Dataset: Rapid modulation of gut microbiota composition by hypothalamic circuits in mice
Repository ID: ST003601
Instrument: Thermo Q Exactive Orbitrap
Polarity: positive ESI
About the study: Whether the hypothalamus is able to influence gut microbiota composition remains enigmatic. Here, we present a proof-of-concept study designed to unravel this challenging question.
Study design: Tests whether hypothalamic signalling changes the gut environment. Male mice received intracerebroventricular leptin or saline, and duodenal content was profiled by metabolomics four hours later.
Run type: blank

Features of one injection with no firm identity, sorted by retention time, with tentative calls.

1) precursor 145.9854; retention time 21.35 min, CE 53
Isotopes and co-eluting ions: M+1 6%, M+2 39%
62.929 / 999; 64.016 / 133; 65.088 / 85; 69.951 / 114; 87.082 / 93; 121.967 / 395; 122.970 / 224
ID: Likely inorganic or metal-containing ion.

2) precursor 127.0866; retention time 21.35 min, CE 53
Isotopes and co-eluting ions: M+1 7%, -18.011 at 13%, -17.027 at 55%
86.060 / 683 C4H8NO+ (C2H3N lost); 92.003 / 886; 109.076 / 633 C6H9N2+ (H2O lost); 127.087 / 999 C6H11N2O+ (precursor)
ID: Ion formula C6H11N2O+; adduct and structure open.

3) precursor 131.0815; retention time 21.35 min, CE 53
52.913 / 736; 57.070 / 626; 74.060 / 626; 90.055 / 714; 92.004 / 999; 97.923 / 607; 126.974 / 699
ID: Ion formula C5H11N2O2+; adduct and structure open. This ion alone may not settle the call. The spectrum may be mixed.

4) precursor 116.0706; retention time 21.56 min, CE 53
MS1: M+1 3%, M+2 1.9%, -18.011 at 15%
56.950 / 122; 58.065 / 159 C3H8N+ (C2H2O2 lost); 71.013 / 999 C3H3O2+ (C2H7N lost); 74.097 / 162; 75.100 / 313; 77.901 / 134; 88.039 / 903 C3H6NO2+ (C2H4 lost); 98.060 / 152 C5H8NO+ (H2O lost); 116.071 / 426 C5H10NO2+ (precursor)
ID: Ion C5H10NO2+, likely [M+H]+ of C5H9NO2; structure open.
Chance of each structure for C5H9NO2 [M+H]+: 3-ethoxyprop-2-enamide, CCOC=CC(N)=O 11% | not listed 89%

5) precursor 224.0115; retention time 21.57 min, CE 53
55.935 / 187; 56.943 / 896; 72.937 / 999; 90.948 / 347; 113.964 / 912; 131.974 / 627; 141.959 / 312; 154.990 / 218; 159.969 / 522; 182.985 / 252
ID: Likely inorganic or metal-containing ion. The spectrum may be mixed.

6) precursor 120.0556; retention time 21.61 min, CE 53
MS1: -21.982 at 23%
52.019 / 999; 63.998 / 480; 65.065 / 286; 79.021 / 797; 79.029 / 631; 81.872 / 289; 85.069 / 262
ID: Ion formula C6H6N3+; adduct and structure open. This scan alone may not settle the call. Much of the strong signal is not assigned to this ion.

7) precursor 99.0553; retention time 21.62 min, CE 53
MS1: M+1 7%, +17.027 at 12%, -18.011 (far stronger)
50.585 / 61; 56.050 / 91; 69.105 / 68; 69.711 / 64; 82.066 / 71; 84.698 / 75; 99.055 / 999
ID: Tentative composition C4H7N2O+.

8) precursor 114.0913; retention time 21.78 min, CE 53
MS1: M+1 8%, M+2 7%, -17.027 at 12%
72.081 / 137 C4H10N+ (C2H2O lost); 75.173 / 112; 114.091 / 999 C6H12NO+ (precursor)
ID: Tentative composition C6H12NO+. This scan alone may not settle the call.

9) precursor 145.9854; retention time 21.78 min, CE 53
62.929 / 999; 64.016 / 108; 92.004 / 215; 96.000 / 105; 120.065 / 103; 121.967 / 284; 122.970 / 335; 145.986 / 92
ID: Likely inorganic or metal-containing ion.

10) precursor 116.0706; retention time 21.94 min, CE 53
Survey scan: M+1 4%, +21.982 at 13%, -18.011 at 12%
71.013 / 999 C3H3O2+ (C2H7N lost); 75.100 / 264; 88.039 / 879 C3H6NO2+ (C2H4 lost); 92.002 / 238; 96.967 / 146; 116.071 / 577 C5H10NO2+ (precursor)
ID: Ion C5H10NO2+, likely [M+H]+ of C5H9NO2; structure open.
Chance of each structure for C5H9NO2 [M+H]+: 3-ethoxyprop-2-enamide, CCOC=CC(N)=O 12% | not listed 88%

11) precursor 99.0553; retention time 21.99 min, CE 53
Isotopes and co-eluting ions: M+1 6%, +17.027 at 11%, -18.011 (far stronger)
56.050 / 124 C3H6N+ (HNCO lost); 82.939 / 69; 84.032 / 86; 92.003 / 105; 99.055 / 999 C4H7N2O+ (precursor)
ID: Ion C4H7N2O+, likely [M+H]+ of C4H6N2O; structure open.

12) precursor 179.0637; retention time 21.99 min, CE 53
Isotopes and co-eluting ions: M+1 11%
136.022 / 441 C7H6NS+ (C2H5N lost); 139.131 / 137; 164.041 / 169 C8H8N2S+•; 179.064 / 999 C9H11N2S+ (precursor)
ID: Ion C9H11N2S+, likely [M+H]+ of C9H10N2S; structure open.

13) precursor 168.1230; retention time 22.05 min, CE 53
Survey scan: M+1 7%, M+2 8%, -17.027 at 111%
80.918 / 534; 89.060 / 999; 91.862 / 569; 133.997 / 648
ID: Ion formula C6H18NO4+; adduct and structure open. This scan alone may not settle the call. Much of the strong signal is not assigned to this ion.

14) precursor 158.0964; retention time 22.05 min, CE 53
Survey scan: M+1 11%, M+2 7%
91.054 / 64 C7H7+ (C4H5N lost); 92.003 / 167; 115.054 / 110 C9H7+ (C2H5N lost); 143.073 / 117 C10H9N+•; 158.096 / 999 C11H12N+ (precursor)
ID: Ion C11H12N+, likely [M+H]+ of C11H11N; structure open.
Chance of each structure for C11H11N [M+H]+: 2,6-Dimethylquinoline, Cc1ccc2nc(C)ccc2c1 11% | 2,4-dimethylquinoline, Cc1cc(C)c2ccccc2n1 8% | 2,7-dimethylquinoline, Cc1ccc2ccc(C)nc2c1 6% | 2,8-dimethylquinoline, Cc1ccc2cccc(C)c2n1 5% | not listed 70%

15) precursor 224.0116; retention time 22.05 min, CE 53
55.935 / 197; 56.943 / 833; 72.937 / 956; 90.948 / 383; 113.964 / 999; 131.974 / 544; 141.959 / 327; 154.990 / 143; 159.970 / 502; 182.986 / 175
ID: Likely inorganic or metal-containing ion. The spectrum may be mixed.

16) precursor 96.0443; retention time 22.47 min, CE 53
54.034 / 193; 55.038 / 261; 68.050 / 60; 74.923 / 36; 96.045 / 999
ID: Ion formula C5H6NO+; adduct and structure open. The spectrum may be mixed.

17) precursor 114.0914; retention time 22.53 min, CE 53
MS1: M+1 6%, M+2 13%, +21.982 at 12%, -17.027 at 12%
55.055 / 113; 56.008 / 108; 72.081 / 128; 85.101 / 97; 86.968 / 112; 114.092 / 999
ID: Ion formula C6H12NO+; adduct and structure open.

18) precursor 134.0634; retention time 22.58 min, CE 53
59.990 / 194 CH2NS+ (C4H10O lost); 88.021 / 285 C3H6NS+ (C2H6O lost); 92.003 / 365; 134.063 / 999 C5H12NOS+ (precursor)
ID: Ion C5H12NOS+, likely [M+H]+ of C5H11NOS; structure open.

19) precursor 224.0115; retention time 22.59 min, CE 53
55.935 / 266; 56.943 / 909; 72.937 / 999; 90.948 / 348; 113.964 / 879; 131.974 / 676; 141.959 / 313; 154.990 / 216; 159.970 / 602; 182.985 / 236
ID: Likely inorganic or metal-containing ion. The spectrum may be mixed.

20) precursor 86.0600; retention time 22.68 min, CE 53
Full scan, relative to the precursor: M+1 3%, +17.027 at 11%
55.862 / 36; 58.065 / 98 C3H8N+ (CO lost); 86.060 / 999 C4H8NO+ (precursor)
ID: Ion formula C4H8NO+; adduct and structure open. This ion alone may not settle the call.

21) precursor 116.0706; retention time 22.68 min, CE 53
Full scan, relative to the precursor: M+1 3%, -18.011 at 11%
59.061 / 121; 67.964 / 117; 71.013 / 917 C3H3O2+ (C2H7N lost); 75.100 / 180; 88.039 / 999 C3H6NO2+ (C2H4 lost); 92.001 / 140; 116.071 / 255 C5H10NO2+ (precursor)
ID: Ion C5H10NO2+, likely [M+H]+ of C5H9NO2; structure open.
Chance of each structure for C5H9NO2 [M+H]+: 3-ethoxyprop-2-enamide, CCOC=CC(N)=O 12% | not listed 88%

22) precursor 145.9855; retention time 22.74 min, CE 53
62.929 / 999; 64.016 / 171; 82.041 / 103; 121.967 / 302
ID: Likely inorganic or metal-containing ion.

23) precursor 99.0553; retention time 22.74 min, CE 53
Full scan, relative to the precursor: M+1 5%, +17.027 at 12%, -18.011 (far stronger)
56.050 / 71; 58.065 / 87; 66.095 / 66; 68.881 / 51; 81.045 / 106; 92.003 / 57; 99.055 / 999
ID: Ion formula C4H7N2O+; adduct and structure open. This ion alone may not settle the call.

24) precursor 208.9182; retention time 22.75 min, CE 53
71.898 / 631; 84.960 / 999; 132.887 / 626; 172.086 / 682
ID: Likely inorganic or metal-containing ion.

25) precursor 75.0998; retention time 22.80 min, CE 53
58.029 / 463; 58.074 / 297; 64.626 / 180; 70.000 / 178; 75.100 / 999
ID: Tentative composition C4H12N+. What was isolated is the M+1 isotope of that ion.

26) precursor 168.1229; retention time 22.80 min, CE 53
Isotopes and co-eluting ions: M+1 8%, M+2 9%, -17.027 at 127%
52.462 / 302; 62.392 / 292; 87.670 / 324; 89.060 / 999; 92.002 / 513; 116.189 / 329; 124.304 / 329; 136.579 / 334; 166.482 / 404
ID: Ion formula C6H18NO4+; adduct and structure open. This ion alone may not settle the call. Much of the strong signal is not assigned to this ion.

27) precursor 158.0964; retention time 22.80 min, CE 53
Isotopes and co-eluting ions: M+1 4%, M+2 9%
91.055 / 81 C7H7+ (C4H5N lost); 143.073 / 207 C10H9N+•; 158.097 / 999 C11H12N+ (precursor)
ID: Ion formula C11H12N+; adduct and structure open. This scan alone may not settle the call.
Chance of each structure: Cc1ccc2ccccc2[n+]1C as [M]+ 5% | 2,6-Dimethylquinoline, Cc1ccc2nc(C)ccc2c1 as [M+H]+ 4% | 2,4-dimethylquinoline, Cc1cc(C)c2ccccc2n1 as [M+H]+ 3% | 2-methylnaphthalen-1-amine, Cc1ccc2ccccc2c1N as [M+H]+ 3% | not listed 85%

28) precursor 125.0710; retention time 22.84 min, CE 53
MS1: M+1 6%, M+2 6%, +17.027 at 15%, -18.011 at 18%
83.060 / 705 C4H7N2+ (C2H2O lost); 86.886 / 256; 125.071 / 999 C6H9N2O+ (precursor)
ID: Ion C6H9N2O+, likely [M+H]+ of C6H8N2O; structure open. This scan alone may not settle the call.

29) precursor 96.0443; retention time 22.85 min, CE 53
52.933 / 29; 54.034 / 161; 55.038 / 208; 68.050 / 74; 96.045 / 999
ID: Ion formula C5H6NO+; adduct and structure open. The spectrum may be mixed.

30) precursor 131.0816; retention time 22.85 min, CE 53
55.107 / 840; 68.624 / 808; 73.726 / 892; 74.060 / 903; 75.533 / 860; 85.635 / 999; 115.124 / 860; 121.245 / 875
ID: Tentative composition C5H11N2O2+. This ion alone may not settle the call. Much of the strong signal is not assigned to this ion. The spectrum may be mixed.

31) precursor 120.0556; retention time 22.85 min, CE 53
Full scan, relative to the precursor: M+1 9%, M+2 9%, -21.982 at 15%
52.018 / 953 C3H2N+ (C3H4N2 lost); 76.015 / 201; 79.021 / 999; 79.029 / 422 C4H3N2+ (C2H3N lost)
ID: Ion formula C6H6N3+; adduct and structure open.

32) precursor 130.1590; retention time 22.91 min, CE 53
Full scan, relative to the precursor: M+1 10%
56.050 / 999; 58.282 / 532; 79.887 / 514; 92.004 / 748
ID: Tentative composition C8H20N+. Much of the strong signal is not assigned to this ion.

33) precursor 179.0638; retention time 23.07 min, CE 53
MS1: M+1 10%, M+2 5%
79.933 / 114; 135.013 / 173 C7H5NS+•; 136.022 / 313 C7H6NS+ (C2H5N lost); 164.040 / 215 C8H8N2S+•; 179.064 / 999 C9H11N2S+ (precursor)
ID: Ion C9H11N2S+, likely [M+H]+ of C9H10N2S; structure open.
Chance of each structure: N,N-dimethyl-1,3-benzothiazol-2-amine, CN(C)c1nc2ccccc2s1 as [M+H]+ 9% | N,N-dimethyl-1,3-benzothiazol-1-ium-1-amine, CN(C)[s+]1cnc2ccccc21 as [M]+ 5% | not listed 86%

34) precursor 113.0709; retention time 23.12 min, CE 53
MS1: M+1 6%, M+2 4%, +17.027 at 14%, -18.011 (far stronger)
58.039 / 180; 95.061 / 421 C5H7N2+ (H2O lost); 98.047 / 669; 113.071 / 999 C5H9N2O+ (precursor)
ID: Ion C5H9N2O+, likely [M+H]+ of C5H8N2O; structure open.
